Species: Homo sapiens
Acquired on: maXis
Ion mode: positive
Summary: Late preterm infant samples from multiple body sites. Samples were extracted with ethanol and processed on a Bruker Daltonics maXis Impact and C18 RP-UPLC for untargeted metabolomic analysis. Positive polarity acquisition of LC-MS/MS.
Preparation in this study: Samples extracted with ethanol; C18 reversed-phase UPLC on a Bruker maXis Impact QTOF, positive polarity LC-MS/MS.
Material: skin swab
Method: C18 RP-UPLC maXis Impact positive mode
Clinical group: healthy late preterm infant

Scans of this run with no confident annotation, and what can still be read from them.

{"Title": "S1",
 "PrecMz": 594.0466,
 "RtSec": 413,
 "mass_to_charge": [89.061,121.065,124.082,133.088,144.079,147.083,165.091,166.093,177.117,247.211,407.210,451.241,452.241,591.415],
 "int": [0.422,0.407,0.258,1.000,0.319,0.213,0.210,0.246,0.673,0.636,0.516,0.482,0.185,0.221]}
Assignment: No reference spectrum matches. No confident formula. Fragments with one fitting formula: 89.061 C4H9O2+. Often a marker: 89.061 (polyethylene glycol unit); isomers are possible.

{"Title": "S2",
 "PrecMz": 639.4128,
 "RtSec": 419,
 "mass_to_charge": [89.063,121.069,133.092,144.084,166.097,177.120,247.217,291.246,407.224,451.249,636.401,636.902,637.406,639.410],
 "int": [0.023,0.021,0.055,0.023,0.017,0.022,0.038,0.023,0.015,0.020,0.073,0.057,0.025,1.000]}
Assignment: Tentative composition C33H60NaO10+. A better scan would help confirm this.

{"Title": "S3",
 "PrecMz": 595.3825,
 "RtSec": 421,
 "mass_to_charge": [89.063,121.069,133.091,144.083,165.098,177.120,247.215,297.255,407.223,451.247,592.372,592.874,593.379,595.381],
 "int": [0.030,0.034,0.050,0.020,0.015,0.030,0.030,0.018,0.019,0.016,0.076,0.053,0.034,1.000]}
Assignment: Tentative composition C31H56NaO9+. A better scan would help confirm this.

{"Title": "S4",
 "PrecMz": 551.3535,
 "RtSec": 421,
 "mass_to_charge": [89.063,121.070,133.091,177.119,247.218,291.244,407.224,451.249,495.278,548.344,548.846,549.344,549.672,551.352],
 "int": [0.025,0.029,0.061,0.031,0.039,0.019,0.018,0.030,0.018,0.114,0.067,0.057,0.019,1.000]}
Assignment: Tentative composition C29H52NaO8+. Another ion of the same compound would help confirm this.

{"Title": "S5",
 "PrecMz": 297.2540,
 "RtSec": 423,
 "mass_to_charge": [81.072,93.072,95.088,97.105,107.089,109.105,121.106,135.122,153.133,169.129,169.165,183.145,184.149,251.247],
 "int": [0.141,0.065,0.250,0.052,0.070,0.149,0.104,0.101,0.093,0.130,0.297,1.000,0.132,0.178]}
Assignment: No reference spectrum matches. No confident formula. Neutral losses: CH2O2 to 251.247. Fragments with one fitting formula: 81.072 C6H9+.

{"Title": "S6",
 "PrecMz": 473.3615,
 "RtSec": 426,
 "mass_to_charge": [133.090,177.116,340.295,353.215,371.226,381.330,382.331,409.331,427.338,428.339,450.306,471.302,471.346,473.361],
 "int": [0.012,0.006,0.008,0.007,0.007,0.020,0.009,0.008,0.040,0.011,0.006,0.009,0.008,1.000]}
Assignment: Tentative composition C30H49O4+. A better scan would help confirm this.

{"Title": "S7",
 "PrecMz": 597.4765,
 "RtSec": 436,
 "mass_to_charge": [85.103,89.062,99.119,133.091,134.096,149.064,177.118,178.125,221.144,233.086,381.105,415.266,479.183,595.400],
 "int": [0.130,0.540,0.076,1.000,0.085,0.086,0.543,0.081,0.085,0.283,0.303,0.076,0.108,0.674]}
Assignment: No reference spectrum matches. No confident formula. Fragments with one fitting formula: 85.103 C6H13+.

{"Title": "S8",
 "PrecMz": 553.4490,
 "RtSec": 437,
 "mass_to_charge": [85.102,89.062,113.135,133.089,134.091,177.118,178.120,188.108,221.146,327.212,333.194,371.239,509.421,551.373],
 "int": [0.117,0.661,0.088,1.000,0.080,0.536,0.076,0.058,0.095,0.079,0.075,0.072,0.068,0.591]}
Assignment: Tentative composition C28H61N2O8+. Another ion of the same compound would help confirm this.
Peak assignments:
85.102: C6H13+
188.108: C12H14NO+
327.212: C13H31N2O7+
371.239: C15H35N2O8+ loss of C13H26
509.421: C26H57N2O7+ loss of C2H4O

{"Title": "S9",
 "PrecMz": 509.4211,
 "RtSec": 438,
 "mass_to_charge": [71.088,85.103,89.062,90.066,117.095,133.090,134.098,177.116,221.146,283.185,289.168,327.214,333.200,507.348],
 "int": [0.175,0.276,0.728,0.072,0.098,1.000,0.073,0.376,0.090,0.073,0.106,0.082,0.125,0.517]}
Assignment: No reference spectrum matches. No confident formula. Fragments with one fitting formula: 85.103 C6H13+.

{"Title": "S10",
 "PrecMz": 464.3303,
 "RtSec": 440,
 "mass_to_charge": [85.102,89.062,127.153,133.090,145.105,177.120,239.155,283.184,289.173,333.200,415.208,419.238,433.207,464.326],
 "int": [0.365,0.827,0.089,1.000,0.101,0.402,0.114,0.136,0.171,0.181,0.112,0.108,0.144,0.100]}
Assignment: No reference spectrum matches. No confident formula. Fragments with one fitting formula: 85.102 C6H13+.

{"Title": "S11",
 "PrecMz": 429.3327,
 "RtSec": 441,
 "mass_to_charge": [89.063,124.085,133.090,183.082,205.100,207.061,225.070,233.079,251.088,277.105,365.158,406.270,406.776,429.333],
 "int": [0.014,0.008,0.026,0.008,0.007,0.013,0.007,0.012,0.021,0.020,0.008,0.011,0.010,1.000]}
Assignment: Tentative composition C23H45N2O5+. Another ion of the same compound would help confirm this.

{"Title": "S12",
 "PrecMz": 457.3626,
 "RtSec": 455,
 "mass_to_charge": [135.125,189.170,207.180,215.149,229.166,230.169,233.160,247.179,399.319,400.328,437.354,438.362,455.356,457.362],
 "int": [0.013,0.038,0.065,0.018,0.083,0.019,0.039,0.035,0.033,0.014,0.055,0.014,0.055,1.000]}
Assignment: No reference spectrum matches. No confident formula. Neutral losses: HF to 437.354.

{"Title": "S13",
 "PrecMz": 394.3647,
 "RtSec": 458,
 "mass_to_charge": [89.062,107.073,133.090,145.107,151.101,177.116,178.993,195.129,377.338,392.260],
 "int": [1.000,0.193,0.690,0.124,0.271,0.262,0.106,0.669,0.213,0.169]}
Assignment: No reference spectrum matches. No confident formula. Neutral losses: NH3 to 377.338. Fragments with one fitting formula: 89.062 C4H9O2+. Often a marker: 89.062 (polyethylene glycol unit); isomers are possible.

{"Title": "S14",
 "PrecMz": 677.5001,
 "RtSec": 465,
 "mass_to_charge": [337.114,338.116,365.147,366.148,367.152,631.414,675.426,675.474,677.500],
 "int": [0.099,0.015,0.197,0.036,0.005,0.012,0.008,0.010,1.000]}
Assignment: Tentative composition C40H69O8+. Another ion of the same compound would help confirm this.

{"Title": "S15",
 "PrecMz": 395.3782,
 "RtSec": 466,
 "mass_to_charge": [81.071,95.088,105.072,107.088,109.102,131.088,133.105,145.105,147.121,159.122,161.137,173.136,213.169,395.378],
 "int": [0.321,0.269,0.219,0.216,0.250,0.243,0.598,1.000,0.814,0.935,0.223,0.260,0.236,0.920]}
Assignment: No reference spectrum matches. No confident formula. Fragments with one fitting formula: 109.102 C8H13+, 81.071 C6H9+.

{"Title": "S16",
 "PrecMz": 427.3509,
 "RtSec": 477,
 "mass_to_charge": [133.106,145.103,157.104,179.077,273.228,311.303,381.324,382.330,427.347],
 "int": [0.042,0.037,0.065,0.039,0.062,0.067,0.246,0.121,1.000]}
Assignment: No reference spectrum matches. Tentative formulas, best first: C24H47N2O4+ 0.12.

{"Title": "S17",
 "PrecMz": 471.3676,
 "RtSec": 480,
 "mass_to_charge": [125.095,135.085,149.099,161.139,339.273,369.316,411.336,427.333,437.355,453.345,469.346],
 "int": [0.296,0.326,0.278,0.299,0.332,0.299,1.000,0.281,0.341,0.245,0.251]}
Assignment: Tentative composition C27H51O6+. A better scan would help confirm this.

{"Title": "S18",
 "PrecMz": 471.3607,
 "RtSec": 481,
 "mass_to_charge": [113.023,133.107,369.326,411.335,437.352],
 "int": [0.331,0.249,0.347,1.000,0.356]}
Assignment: Tentative composition C29H47N2O3+. A better scan would help confirm this.
Peak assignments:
113.023: C5H5O3+
369.326: C25H41N2+ loss of C4H6O3
411.335: C27H43N2O+ loss of C2H4O2

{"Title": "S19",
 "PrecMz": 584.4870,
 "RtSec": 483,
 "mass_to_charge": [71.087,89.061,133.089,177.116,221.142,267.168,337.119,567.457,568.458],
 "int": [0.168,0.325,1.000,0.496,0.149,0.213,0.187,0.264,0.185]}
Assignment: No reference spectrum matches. No confident formula. Neutral losses: NH3 to 567.457. Fragments with one fitting formula: 89.061 C4H9O2+, 71.087 C5H11+. Often a marker: 89.061 (polyethylene glycol unit); isomers are possible.

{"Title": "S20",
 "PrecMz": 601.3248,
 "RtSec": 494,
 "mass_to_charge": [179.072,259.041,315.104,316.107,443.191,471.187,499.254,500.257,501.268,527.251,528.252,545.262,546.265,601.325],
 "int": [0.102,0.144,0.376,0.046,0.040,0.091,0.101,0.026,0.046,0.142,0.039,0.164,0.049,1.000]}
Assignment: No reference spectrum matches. Tentative formulas, best first: C30H49O12+ 0.27. Neutral losses: C4H8 to 545.262.

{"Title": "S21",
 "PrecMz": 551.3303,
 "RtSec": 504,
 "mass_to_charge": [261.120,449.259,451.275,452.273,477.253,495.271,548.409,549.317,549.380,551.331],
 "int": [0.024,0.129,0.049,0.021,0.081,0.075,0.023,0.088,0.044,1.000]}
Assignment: C33H44FN2O4+; most likely C33H43FN2O4 as [M+H]+. No structure assigned. A better scan would help confirm this.
Possible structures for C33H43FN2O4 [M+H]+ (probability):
Cc1nc2c(cc(C3CCC(C)(C)CC3)n2C)c(-c2cc(F)c3c(c2C)CCCO3)c1C(OC(C)(C)C)C(=O)O (0.27)
something else (0.73)
Peak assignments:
452.273: C32H35FN+ loss of CH9NO4
477.253: C29H34FN2O3+ loss of C4H10O
495.271: C29H36FN2O4+ loss of C4H8
551.331: C33H44FN2O4+ precursor

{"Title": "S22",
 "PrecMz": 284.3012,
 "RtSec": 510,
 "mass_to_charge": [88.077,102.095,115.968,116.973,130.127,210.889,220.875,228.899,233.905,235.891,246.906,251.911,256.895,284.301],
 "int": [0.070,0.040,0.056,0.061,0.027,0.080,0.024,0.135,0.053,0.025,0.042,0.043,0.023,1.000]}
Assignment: Reads as inorganic or metal-containing ion.

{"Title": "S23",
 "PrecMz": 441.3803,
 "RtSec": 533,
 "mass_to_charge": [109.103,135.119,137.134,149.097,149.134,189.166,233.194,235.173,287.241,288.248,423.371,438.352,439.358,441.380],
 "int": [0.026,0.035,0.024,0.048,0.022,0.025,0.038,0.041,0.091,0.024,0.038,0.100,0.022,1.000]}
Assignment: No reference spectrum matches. No confident formula. Neutral losses: H2O to 423.371. Fragments with one fitting formula: 149.134 C11H17+, 137.134 C10H17+, 109.103 C8H13+.

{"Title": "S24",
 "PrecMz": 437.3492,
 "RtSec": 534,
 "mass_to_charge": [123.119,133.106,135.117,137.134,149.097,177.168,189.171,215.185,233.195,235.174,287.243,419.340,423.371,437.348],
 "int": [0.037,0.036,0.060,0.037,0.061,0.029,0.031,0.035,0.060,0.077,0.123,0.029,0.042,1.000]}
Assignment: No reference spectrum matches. No confident formula. Neutral losses: H2O to 419.340. Fragments with one fitting formula: 137.134 C10H17+, 123.119 C9H15+.

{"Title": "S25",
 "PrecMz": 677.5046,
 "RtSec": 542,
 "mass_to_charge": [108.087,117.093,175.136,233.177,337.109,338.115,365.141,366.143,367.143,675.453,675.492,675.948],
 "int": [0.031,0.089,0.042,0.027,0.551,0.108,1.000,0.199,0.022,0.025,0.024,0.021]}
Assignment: Tentative composition C37H70N2NaO7+. A better scan would help confirm this.

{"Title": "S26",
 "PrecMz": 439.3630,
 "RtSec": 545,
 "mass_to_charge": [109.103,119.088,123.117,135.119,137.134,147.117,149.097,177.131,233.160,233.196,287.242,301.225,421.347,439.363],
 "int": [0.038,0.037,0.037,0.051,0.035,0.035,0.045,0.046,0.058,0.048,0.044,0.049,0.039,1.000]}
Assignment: Ion formula C30H47O2+; adduct and structure open. A better scan would help confirm this.

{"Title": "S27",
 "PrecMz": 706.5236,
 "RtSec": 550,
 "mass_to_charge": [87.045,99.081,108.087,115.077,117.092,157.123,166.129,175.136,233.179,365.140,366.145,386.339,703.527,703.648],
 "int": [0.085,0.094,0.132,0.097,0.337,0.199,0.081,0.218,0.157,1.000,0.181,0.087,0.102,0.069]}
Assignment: Tentative composition C41H73NO6P+. Another ion of the same compound would help confirm this.

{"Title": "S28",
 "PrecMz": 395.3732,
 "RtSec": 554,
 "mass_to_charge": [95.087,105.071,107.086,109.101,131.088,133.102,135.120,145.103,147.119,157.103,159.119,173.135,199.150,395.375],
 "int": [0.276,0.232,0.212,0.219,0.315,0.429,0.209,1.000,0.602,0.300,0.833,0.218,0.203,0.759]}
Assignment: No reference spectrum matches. No confident formula. Fragments with one fitting formula: 95.087 C7H11+.

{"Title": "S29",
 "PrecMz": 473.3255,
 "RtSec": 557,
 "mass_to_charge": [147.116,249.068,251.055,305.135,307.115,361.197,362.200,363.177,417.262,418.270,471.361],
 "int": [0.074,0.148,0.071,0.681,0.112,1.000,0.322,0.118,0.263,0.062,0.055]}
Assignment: C29H46O3P+; most likely C29H45O3P as [M+H]+. No structure assigned.
